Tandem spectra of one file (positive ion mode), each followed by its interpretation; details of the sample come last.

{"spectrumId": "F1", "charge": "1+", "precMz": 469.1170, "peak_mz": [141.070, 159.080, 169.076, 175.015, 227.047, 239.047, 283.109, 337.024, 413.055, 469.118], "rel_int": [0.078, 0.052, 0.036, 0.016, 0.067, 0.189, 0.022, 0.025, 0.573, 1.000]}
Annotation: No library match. No formula scored well. Mass differences fit C4H8 to 413.055. By mass alone: 169.076 C11H9N2+, 141.070 C11H9+. Observed at 5.3 min.

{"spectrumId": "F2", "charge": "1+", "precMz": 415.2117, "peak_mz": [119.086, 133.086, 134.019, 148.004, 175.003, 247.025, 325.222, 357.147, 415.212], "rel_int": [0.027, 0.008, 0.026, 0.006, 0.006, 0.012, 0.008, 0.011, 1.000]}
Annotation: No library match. No formula scored well. By mass alone: 133.086 C6H13O3+, 119.086 C9H11+. Observed at 7.4 min.

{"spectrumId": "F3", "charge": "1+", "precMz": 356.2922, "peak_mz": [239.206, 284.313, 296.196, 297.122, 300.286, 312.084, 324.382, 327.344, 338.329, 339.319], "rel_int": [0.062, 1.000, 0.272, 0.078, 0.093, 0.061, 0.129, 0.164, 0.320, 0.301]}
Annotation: Ion formula probably C22H39NNaO+. This ion alone may not settle the call. Observed at 10.7 min.

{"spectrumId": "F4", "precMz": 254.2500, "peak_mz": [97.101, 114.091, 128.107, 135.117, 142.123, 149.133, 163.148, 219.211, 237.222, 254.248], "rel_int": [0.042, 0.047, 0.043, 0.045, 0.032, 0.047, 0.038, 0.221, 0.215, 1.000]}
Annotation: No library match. No formula scored well. Observed at 14.0 min.

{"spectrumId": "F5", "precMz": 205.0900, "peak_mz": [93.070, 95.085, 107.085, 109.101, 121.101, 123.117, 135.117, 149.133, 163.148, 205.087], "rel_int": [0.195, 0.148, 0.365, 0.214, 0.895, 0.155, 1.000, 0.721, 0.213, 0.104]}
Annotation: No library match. No formula scored well. By mass alone: 123.117 C9H15+, 109.101 C8H13+, 95.085 C7H11+. Observed at 14.0 min.

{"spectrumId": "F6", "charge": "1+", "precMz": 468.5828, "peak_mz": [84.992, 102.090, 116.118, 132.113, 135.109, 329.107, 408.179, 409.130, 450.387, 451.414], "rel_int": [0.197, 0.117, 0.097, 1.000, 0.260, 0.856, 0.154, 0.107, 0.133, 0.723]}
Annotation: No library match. No formula scored well. By mass alone: 132.113 C5H14N3O+, 116.118 C5H14N3+. Observed at 14.7 min.

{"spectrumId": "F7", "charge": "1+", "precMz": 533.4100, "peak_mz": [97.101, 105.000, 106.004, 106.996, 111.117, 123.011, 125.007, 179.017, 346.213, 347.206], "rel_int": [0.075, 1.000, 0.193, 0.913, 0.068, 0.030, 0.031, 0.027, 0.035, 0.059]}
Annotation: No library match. No formula scored well. By mass alone: 111.117 C8H15+, 97.101 C7H13+. Observed at 16.6 min.

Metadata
Acquired on: LTQ Velos ETD
Method: lipidomics LC-MS/MS positive mode
Run type: pooled QC
Title: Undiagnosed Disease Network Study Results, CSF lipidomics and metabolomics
